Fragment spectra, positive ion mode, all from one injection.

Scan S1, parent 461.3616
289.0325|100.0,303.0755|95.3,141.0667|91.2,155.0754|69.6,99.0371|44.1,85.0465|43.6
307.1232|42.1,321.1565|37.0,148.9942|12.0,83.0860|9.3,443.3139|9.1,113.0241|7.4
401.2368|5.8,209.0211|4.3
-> Tentative composition C29H49O4+. A better scan would help confirm this. Much of the strong signal is not assigned to this ion. RT 26.5 min.

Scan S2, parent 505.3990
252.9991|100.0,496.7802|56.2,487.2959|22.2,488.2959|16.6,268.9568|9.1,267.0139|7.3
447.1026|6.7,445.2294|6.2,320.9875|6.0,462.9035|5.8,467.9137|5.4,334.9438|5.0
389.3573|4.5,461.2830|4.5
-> Tentative composition C30H53N2O4+. A better scan would help confirm this. Much of the strong signal is not assigned to this ion. RT 26.5 min.

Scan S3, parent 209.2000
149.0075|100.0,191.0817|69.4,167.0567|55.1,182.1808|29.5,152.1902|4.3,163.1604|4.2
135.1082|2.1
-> Tentative composition C13H25N2+. A better scan would help confirm this. Much of the strong signal is not assigned to this ion. RT 26.5 min.

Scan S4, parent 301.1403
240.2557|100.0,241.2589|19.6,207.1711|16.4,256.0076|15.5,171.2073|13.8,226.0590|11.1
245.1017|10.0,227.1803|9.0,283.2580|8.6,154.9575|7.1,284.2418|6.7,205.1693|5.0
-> The ion is C16H22NaO4+. This ion alone may not settle the call. RT 26.6 min.

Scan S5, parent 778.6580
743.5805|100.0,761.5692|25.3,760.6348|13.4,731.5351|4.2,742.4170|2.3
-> Tentative composition C47H88NO7+. A better scan would help confirm this. Much of the strong signal is not assigned to this ion. RT 26.6 min.

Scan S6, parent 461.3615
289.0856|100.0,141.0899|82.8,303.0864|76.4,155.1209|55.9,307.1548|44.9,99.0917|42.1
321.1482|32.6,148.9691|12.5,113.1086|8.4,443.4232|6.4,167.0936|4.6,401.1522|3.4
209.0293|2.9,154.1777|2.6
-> Tentative composition C29H49O4+. A better scan would help confirm this. Much of the strong signal is not assigned to this ion. RT 26.6 min.

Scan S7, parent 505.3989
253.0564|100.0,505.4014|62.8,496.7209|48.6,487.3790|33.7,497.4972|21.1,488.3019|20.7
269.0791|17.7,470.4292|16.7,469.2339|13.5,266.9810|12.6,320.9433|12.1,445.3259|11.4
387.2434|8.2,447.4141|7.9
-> Tentative composition C30H53N2O4+. A better scan would help confirm this. Much of the strong signal is not assigned to this ion. RT 26.7 min.

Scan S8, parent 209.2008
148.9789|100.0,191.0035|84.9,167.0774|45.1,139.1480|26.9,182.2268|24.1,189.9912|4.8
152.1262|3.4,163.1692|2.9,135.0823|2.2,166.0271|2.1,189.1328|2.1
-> Tentative composition C13H25N2+. A better scan would help confirm this. Much of the strong signal is not assigned to this ion. RT 26.7 min.

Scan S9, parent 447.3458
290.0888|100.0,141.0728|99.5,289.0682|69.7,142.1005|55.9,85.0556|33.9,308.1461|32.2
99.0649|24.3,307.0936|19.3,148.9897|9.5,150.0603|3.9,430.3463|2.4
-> Tentative composition C28H47O4+. A better scan would help confirm this. Much of the strong signal is not assigned to this ion. RT 26.8 min.

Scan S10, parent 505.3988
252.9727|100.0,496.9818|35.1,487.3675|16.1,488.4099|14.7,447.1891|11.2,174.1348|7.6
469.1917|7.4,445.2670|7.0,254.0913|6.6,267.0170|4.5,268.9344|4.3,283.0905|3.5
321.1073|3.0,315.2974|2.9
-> Tentative composition C30H53N2O4+. A better scan would help confirm this. Much of the strong signal is not assigned to this ion. RT 26.8 min.

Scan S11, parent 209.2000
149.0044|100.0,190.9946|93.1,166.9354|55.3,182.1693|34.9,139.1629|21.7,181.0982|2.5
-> The ion is C13H25N2+. A better scan would help confirm this. Much of the strong signal is not assigned to this ion. RT 26.8 min.

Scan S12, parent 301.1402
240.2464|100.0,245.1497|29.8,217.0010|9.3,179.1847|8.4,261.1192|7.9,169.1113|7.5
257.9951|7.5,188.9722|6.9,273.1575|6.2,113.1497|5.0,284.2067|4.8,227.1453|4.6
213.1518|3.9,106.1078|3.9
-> Tentative composition C16H22NaO4+. A better scan would help confirm this. RT 26.9 min.

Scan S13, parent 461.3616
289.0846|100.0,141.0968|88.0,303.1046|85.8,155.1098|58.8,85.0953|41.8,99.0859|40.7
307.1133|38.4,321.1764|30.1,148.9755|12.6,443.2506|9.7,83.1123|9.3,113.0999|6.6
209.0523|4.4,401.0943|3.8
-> Tentative composition C29H49O4+. A better scan would help confirm this. Much of the strong signal is not assigned to this ion. RT 27.0 min.

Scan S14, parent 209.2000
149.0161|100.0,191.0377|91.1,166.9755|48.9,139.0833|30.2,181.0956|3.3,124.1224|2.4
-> Tentative composition C13H25N2+. A better scan would help confirm this. Much of the strong signal is not assigned to this ion. RT 27.0 min.

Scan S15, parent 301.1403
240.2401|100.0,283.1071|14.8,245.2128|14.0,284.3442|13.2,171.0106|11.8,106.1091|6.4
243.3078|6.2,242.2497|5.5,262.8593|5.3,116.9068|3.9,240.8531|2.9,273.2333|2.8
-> Tentative composition C16H22NaO4+. A better scan would help confirm this. RT 27.1 min.

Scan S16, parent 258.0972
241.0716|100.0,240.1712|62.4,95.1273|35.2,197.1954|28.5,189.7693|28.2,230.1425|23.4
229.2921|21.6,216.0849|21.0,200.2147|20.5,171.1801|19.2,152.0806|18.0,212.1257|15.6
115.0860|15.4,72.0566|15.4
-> Losses from the precursor: NH3 to 241.0716. Low-mass fragments fit 115.0860 C5H11N2O+. RT 27.1 min.

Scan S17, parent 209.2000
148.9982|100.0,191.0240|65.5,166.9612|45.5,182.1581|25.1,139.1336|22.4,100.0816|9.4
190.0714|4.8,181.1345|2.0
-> The ion is C13H25N2+. A better scan would help confirm this. Much of the strong signal is not assigned to this ion. RT 27.2 min.

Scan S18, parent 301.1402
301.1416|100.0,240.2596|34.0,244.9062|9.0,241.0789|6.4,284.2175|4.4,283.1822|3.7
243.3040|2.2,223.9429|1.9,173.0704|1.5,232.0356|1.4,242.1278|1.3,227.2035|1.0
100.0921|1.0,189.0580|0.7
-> Tentative composition C16H22NaO4+. A better scan would help confirm this. RT 27.2 min.

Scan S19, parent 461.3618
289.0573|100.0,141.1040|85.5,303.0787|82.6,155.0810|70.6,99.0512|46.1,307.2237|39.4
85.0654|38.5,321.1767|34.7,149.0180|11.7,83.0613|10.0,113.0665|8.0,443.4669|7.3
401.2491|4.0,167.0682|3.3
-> Tentative composition C29H49O4+. This ion alone may not settle the call. Much of the strong signal is not assigned to this ion. RT 27.3 min.

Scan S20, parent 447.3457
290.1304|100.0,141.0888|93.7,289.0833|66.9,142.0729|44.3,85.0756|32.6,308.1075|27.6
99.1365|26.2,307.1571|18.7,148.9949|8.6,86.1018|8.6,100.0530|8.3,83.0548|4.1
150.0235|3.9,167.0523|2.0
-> Tentative composition C28H47O4+. A better scan would help confirm this. Much of the strong signal is not assigned to this ion. RT 27.3 min.

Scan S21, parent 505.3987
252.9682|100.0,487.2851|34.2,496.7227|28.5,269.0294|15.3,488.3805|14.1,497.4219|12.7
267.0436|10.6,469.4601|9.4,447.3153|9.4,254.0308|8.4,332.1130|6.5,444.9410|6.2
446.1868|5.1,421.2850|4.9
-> Tentative composition C30H53N2O4+. A better scan would help confirm this. Much of the strong signal is not assigned to this ion. RT 27.3 min.

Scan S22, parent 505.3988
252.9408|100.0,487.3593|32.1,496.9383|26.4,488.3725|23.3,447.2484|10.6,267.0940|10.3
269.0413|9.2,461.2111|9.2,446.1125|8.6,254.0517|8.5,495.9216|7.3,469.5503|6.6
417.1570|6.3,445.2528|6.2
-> Tentative composition C30H53N2O4+. A better scan would help confirm this. Much of the strong signal is not assigned to this ion. RT 27.5 min.

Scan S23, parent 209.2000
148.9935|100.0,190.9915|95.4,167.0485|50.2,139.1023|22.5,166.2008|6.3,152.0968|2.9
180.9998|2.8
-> Tentative composition C13H25N2+. A better scan would help confirm this. Much of the strong signal is not assigned to this ion. RT 27.5 min.

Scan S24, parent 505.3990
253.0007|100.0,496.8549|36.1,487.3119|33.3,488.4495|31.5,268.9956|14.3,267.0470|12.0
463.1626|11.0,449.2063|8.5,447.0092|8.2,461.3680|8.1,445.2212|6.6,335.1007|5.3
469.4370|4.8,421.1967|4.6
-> Tentative composition C30H53N2O4+. A better scan would help confirm this. Much of the strong signal is not assigned to this ion. RT 27.7 min.

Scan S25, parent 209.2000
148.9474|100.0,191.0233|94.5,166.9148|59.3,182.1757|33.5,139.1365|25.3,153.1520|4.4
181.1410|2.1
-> Tentative composition C13H25N2+. A better scan would help confirm this. Much of the strong signal is not assigned to this ion. RT 27.7 min.

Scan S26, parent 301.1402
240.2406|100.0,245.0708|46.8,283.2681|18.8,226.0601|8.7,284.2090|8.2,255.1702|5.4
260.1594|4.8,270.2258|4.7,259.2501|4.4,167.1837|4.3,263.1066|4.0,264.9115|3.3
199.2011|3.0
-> Tentative composition C16H22NaO4+. A better scan would help confirm this. RT 27.7 min.

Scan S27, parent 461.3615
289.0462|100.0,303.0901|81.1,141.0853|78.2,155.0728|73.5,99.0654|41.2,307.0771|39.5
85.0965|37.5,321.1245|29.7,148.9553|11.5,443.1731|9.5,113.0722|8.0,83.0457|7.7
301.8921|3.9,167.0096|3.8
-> Low-mass fragments fit 113.0722 C5H9N2O+, 99.0654 C3H7N4+. RT 27.8 min.

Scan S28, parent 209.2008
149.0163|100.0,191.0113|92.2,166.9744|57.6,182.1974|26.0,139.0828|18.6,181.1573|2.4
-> The ion is C13H25N2+. A better scan would help confirm this. Much of the strong signal is not assigned to this ion. RT 27.8 min.

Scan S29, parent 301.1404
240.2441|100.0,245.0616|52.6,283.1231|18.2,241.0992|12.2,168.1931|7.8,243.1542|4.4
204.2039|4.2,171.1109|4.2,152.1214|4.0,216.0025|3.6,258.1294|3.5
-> Tentative composition C16H22NaO4+. A better scan would help confirm this. RT 27.9 min.

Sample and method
Mass spectrometer: LTQ Velos ETD
Study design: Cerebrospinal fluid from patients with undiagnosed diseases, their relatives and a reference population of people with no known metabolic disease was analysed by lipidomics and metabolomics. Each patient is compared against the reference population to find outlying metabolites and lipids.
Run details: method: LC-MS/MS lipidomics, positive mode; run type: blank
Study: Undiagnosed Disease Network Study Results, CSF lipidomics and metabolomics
